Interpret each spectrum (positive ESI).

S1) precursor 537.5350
{254.2485, 2}
{281.2938, 16} C18H37N2+
{282.2787, 100} C18H36NO+
{283.2820, 22}
{284.2833, 2}
{299.3058, 15} C18H39N2O+
{300.3063, 4}
{310.3099, 2}
Assignment: [M+H]+ of C34H68N2O2; a weak lead is N-[2-(hexadecanoylamino)ethyl]hexadecanamide, CCCCCCCCCCCCCCCC(=O)NCCNC(=O)CCCCCCCCCCCCCCC or something close to it. Likely class: Fatty Acyls. Estimated probability 0.68. Retention 10.6 min.
Structure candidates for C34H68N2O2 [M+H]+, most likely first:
  0.68 N-[2-(hexadecanoylamino)ethyl]hexadecanamide, CCCCCCCCCCCCCCCC(=O)NCCNC(=O)CCCCCCCCCCCCCCC
  0.32 none of these

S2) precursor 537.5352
{111.1170, 13} C8H15+
{151.1142, 13}
{184.0878, 12}
{233.1768, 10}
{236.8826, 12}
{252.2790, 12}
{259.1644, 10}
{264.9180, 12}
{265.2653, 13} C17H33N2+
{266.2722, 10}
{281.2952, 25} C18H37N2+
{282.2793, 100} C18H36NO+
{283.2795, 18}
{284.2854, 10}
{298.0349, 13}
{299.3041, 38} C18H39N2O+
{300.3031, 11}
{309.2857, 15}
{327.2177, 10}
{333.1670, 11}
{356.2309, 14}
{405.2381, 12}
{410.7793, 12}
{492.3820, 12}
{505.3689, 11}
{519.5302, 10}
{534.3237, 11}
{535.3857, 10}
Assignment: Best ion formula, uncertain: C34H69N2O2+. Estimated probability 0.60. Retention 10.1 min.
Structure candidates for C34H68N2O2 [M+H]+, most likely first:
  0.29 N-[2-(hexadecanoylamino)ethyl]hexadecanamide, CCCCCCCCCCCCCCCC(=O)NCCNC(=O)CCCCCCCCCCCCCCC
  0.71 none of these

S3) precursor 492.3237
{99.0619, 13}
{107.9630, 9}
{114.0723, 8}
{117.0963, 10}
{133.0944, 7}
{168.9781, 11}
{251.0471, 36}
{251.0975, 14}
{252.0534, 8}
{252.0835, 8}
{269.0498, 20}
{296.2841, 10}
{297.3354, 9}
{305.2508, 8}
{306.8436, 9}
{307.1095, 90} C16H20O4P+ loss of C12H27N
{308.1160, 10}
{322.3493, 10}
{327.2180, 10}
{340.3525, 9}
{363.1714, 100} C20H28O4P+ loss of C8H19N
{364.1782, 50}
{365.0306, 7}
{381.2071, 11}
{401.1509, 8}
{419.2334, 20} C24H36O4P+ loss of C4H11N
{421.2401, 9}
{427.2714, 9}
Assignment: Best ion formula, uncertain: C28H47NO4P+. This ion alone may not settle the call. Estimated probability 0.69. Retention 8.3 min.

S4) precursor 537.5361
{89.0612, 16}
{109.1001, 13} C8H13+
{133.1038, 10}
{135.1135, 13} C5H15N2O2+
{144.0106, 14}
{149.0954, 10} C10H13O+
{157.1036, 10}
{184.8819, 10}
{204.1817, 11}
{256.2577, 10}
{258.2760, 11} C16H36NO+
{265.2746, 10}
{265.7896, 11}
{266.2857, 13}
{278.9178, 11}
{281.1533, 10}
{281.2941, 29} C18H37N2+
{282.2793, 100} C18H36NO+
{283.2776, 12}
{283.3475, 12}
{284.2869, 25}
{299.2689, 12} C17H35N2O2+
{299.3072, 28} C18H39N2O+
{300.3088, 10}
{318.7977, 10}
{324.2907, 11} C20H38NO2+
{325.3512, 10}
{369.2018, 15}
Assignment: C34H69N2O2+; most likely C34H68N2O2 as [M+H]+. No structure assigned. This scan alone may not settle the call. Estimated probability 0.70. Retention 10.1 min.
Structure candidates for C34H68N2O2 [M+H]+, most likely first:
  0.24 N-[2-(hexadecanoylamino)ethyl]hexadecanamide, CCCCCCCCCCCCCCCC(=O)NCCNC(=O)CCCCCCCCCCCCCCC
  0.03 2-hexyl-N-[2-(2-hexyldecanoylamino)ethyl]decanamide, CCCCCCCCC(CCCCCC)C(=O)NCCNC(=O)C(CCCCCC)CCCCCCCC
  0.73 none of these

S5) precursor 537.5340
{81.0691, 3}
{113.9425, 3}
{123.1438, 2}
{132.1006, 2}
{142.0700, 2}
{173.0251, 3}
{201.0232, 2}
{203.8232, 3}
{220.2532, 4}
{231.9578, 3}
{255.2510, 2}
{259.0232, 3}
{271.2743, 2}
{272.2804, 3}
{274.0645, 3}
{281.2448, 3}
{281.2939, 20} C18H37N2+
{281.8794, 2}
{282.2784, 100} C18H36NO+
{283.2826, 29}
{284.2881, 3}
{299.3061, 27} C18H39N2O+
{300.3090, 5}
{301.0552, 3}
{309.3342, 3}
{349.1596, 2}
{481.2147, 2}
{503.4662, 2}
Assignment: [M+H]+ of C34H68N2O2; a weak lead is N-[2-(hexadecanoylamino)ethyl]hexadecanamide, CCCCCCCCCCCCCCCC(=O)NCCNC(=O)CCCCCCCCCCCCCCC or something close to it. Likely class: Fatty Acyls. Estimated probability 0.65. Retention 10.5 min.
Structure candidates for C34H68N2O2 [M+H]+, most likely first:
  0.65 N-[2-(hexadecanoylamino)ethyl]hexadecanamide, CCCCCCCCCCCCCCCC(=O)NCCNC(=O)CCCCCCCCCCCCCCC
  0.35 none of these

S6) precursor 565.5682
{81.0694, 3}
{85.0660, 3}
{93.9749, 3}
{157.1036, 4}
{167.0510, 3}
{183.0969, 3}
{238.2006, 3}
{240.0419, 3}
{249.2544, 3}
{281.2930, 22} C18H37N2+
{282.2797, 89} C18H36NO+
{283.2819, 15}
{299.3083, 14}
{300.3084, 5}
{307.1053, 4}
{309.3243, 15} C20H41N2+
{310.3112, 100} C20H40NO+
{311.3125, 29}
{312.0854, 3}
{312.3167, 8}
{327.3333, 30} C20H43N2O+
{328.3417, 5}
{363.1699, 4}
{419.2305, 4}
{419.2684, 4}
{425.4052, 5} C26H53N2O2+ loss of C10H20
{562.5231, 4}
{565.5749, 6}
Assignment: [M+H]+ of C36H72N2O2; probably N-[2-(hexadecanoylamino)ethyl]octadecanamide, CCCCCCCCCCCCCCCCCC(=O)NCCNC(=O)CCCCCCCCCCCCCCC or a near isomer. Estimated probability 0.71. Retention 10.4 min.
Structure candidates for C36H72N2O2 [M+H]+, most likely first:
  0.71 N-[2-(hexadecanoylamino)ethyl]octadecanamide, CCCCCCCCCCCCCCCCCC(=O)NCCNC(=O)CCCCCCCCCCCCCCC
  0.29 none of these

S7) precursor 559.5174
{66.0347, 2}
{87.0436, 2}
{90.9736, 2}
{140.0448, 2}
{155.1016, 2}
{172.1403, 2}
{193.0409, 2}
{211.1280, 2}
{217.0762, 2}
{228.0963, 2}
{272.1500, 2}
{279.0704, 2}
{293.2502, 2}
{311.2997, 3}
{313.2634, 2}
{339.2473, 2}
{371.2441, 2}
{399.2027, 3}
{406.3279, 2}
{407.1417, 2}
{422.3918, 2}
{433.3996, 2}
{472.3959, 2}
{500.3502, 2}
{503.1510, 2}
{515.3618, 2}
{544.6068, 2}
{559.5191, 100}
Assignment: Ion formula C34H68N2NaO2+; adduct and structure open. This ion alone may not settle the call. Retention 10.5 min.

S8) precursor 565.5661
{109.1082, 10}
{161.1379, 11}
{169.0865, 9}
{173.1352, 12}
{185.1492, 9}
{188.0684, 9}
{216.0316, 8}
{232.1822, 14}
{243.0909, 9}
{278.2470, 10} C18H32NO+
{281.2982, 24}
{282.2787, 100} C18H36NO+
{283.2823, 31}
{284.2980, 10}
{299.3042, 33} C18H39N2O+
{300.3097, 9}
{309.3220, 39}
{310.3087, 93} C20H40NO+
{310.3647, 12}
{311.3110, 52}
{312.2891, 9} C19H38NO2+
{327.3337, 33} C20H43N2O+
{328.3347, 15}
{394.4288, 13}
{425.3970, 19}
{510.5728, 10}
{563.3016, 9}
{563.5383, 9}
Assignment: Best ion formula, uncertain: C36H73N2O2+. Estimated probability 0.60. Retention 10.2 min.
Structure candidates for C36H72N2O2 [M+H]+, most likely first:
  0.29 N-[2-(hexadecanoylamino)ethyl]octadecanamide, CCCCCCCCCCCCCCCCCC(=O)NCCNC(=O)CCCCCCCCCCCCCCC
  0.07 N-[4-(hexadecanoylamino)butyl]hexadecanamide, CCCCCCCCCCCCCCCC(=O)NCCCCNC(=O)CCCCCCCCCCCCCCC
  0.64 none of these

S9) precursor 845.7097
{87.0438, 6} C4H7O2+
{100.0835, 6}
{140.9565, 6} CH2O6P+
{173.0255, 7}
{184.0728, 100}
{184.1768, 6}
{185.0748, 7}
{204.0820, 5}
{210.0662, 7}
{350.1379, 6}
{352.2913, 8}
{352.6794, 5}
{361.0800, 7}
{420.1555, 6}
{444.7667, 7}
{519.2582, 13}
{520.2623, 6}
{535.4689, 6}
{659.5951, 7}
{660.6027, 6} C39H83NO4P+ loss of C9H15NO3
{661.3796, 6}
{661.6097, 23}
{662.6193, 13}
{663.6263, 9}
{705.6589, 6}
{784.5120, 11}
{784.5676, 7}
{845.7094, 13} C48H98N2O7P+ precursor
Assignment: A weak lead: PC O-40:2, C48H94NO7P, [M+NH4]+. Estimated probability 0.60. Retention 8.3 min.

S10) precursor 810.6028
{86.0939, 7}
{125.0019, 9}
{184.0728, 100}
{185.0758, 8}
{207.9955, 12}
{214.1571, 7} C15H20N+
{239.2455, 7}
{259.1327, 8} C16H19O3+
{263.1901, 7}
{290.0998, 7}
{324.9135, 8}
{337.1670, 8}
{339.1776, 8}
{339.9945, 7}
{374.8646, 9}
{496.9142, 8}
{605.5591, 7}
{624.4572, 8} C32H67NO8P+ loss of C14H18
{627.5284, 8}
{631.5560, 7}
{650.5506, 8}
{659.3416, 8}
{670.5831, 8} C40H81NO4P+ loss of C6H4O4
{750.5778, 14} C44H81NO6P+ loss of C2H4O2
{751.5203, 8} C43H76O8P+ loss of C3H9N
{752.5288, 9}
{777.7285, 7}
{810.6122, 7}
Assignment: Probably PC 38:4, C46H84NO8P, as [M+H]+. Estimated probability 0.82. Retention 7.5 min.

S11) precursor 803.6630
{100.9885, 6}
{107.0192, 9}
{124.9997, 7} C2H6O4P+
{140.0660, 13}
{182.0627, 7}
{184.0733, 100}
{185.0750, 24}
{186.0757, 9}
{187.0777, 7}
{259.1873, 7} C14H27O4+
{362.3432, 10} C24H44NO+
{389.9040, 7}
{465.2639, 8}
{474.7754, 6}
{486.2399, 6}
{487.2794, 6}
{522.2488, 7}
{541.2303, 6}
{557.9181, 7}
{621.2775, 7}
{631.2518, 7}
{661.6077, 7}
{663.6083, 6}
{670.2388, 7}
{674.1713, 6}
{697.0942, 7}
{751.5428, 6}
{803.6564, 10} C45H92N2O7P+ precursor
Assignment: Best ion formula, uncertain: C45H92N2O7P+. Likely class: Glycerophospholipids. Estimated probability 0.81. Retention 7.4 min.

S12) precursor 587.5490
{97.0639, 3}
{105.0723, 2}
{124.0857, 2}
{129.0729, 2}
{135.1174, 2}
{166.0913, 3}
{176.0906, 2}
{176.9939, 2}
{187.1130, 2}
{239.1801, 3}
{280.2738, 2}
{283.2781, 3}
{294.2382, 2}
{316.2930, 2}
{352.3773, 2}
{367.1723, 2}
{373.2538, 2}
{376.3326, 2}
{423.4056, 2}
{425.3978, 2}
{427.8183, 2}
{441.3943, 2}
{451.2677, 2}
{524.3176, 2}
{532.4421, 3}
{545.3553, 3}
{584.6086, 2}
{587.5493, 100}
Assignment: Ion formula C36H72N2NaO2+; adduct and structure open. This ion alone may not settle the call. Retention 10.5 min.

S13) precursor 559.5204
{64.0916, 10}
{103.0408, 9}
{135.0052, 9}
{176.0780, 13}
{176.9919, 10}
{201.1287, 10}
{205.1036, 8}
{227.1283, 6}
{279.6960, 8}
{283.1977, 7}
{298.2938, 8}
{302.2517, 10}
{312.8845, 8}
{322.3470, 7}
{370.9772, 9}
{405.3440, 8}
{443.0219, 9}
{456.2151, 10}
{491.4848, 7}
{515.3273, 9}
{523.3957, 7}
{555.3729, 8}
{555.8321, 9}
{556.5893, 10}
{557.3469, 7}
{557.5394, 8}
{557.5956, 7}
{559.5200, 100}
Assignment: Best ion formula, uncertain: C34H68N2NaO2+. This ion alone may not settle the call. Retention 11.3 min.

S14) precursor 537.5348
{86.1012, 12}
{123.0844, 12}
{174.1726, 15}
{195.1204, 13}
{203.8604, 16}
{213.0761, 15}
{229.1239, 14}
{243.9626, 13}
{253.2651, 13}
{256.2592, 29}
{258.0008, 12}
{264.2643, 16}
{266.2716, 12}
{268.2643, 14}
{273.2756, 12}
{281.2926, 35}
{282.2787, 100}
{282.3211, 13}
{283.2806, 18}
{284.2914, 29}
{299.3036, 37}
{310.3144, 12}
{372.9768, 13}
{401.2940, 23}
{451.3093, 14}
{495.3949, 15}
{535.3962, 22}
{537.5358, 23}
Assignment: Ion formula C34H69N2O2+; adduct and structure open. This scan alone may not settle the call. Some main peaks are unassigned, so the spectrum may be mixed. Retention 10.2 min.

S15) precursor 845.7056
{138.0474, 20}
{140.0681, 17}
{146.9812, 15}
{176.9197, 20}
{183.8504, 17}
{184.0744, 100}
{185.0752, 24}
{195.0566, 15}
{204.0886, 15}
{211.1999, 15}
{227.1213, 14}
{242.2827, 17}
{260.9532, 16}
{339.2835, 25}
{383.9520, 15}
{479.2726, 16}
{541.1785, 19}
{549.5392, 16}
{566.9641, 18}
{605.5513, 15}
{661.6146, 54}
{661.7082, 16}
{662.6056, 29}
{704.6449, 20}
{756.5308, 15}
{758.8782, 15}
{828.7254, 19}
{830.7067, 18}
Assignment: Best ion formula, uncertain: C48H98N2O7P+. This scan alone may not settle the call. Retention 7.7 min.

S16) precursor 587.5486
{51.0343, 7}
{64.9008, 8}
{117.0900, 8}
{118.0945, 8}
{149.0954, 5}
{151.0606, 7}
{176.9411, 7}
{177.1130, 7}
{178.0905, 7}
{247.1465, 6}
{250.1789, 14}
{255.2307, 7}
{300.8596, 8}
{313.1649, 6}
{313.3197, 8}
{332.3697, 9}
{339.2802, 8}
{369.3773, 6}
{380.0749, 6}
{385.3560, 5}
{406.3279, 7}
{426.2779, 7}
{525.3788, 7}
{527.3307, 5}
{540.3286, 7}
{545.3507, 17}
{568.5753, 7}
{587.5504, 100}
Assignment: Best ion formula, uncertain: C36H72N2NaO2+. This ion alone may not settle the call. Retention 10.3 min.

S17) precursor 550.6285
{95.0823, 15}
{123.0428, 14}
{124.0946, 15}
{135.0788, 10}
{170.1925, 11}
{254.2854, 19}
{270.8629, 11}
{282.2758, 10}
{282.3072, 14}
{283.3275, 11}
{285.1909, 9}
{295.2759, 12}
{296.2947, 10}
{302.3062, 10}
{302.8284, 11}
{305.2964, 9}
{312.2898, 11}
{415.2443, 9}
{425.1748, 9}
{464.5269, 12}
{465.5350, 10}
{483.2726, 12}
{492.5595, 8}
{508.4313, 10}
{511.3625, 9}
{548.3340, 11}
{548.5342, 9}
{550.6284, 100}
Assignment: Best ion formula, uncertain: C38H80N+. Some main peaks are unassigned, so the spectrum may be mixed. Retention 10.9 min.

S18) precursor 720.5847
{109.0999, 13} C8H13+
{115.0680, 13}
{124.9951, 14}
{138.0487, 12}
{155.0123, 12}
{161.0194, 10} C2H10O6P+
{175.0290, 9}
{184.0726, 100}
{184.0994, 11}
{185.0760, 18}
{189.1086, 11}
{199.0807, 9}
{204.0961, 10}
{216.1281, 14}
{220.0265, 11}
{281.2862, 12}
{331.0804, 11}
{339.2850, 19}
{344.8573, 9}
{354.8853, 11}
{359.9702, 13}
{380.1404, 10}
{394.2372, 17}
{542.9050, 10}
{577.5121, 19}
{578.5169, 27}
{579.5866, 12}
{657.3469, 10}
Assignment: A weak lead: PC O-32:0, C40H82NO7P, [M+H]+. This scan alone may not settle the call. Estimated probability 0.65. Retention 8.1 min.

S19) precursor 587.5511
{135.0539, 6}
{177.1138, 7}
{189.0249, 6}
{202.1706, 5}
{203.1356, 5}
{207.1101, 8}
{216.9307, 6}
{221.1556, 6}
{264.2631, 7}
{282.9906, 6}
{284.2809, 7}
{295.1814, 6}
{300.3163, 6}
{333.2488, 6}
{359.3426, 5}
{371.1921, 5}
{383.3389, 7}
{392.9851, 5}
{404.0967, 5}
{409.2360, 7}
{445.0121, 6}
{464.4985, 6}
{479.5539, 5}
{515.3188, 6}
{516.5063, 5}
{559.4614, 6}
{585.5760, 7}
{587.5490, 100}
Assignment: Best ion formula, uncertain: C36H72N2NaO2+. This ion alone may not settle the call. Retention 11.3 min.

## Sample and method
Species named by the depositors: Homo sapiens
Acquired on: maXis
Preparation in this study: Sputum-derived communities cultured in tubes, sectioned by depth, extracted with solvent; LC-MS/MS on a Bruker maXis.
Material: sputum culture section
Treatment: untreated
Project: 3D WinCF Tubes
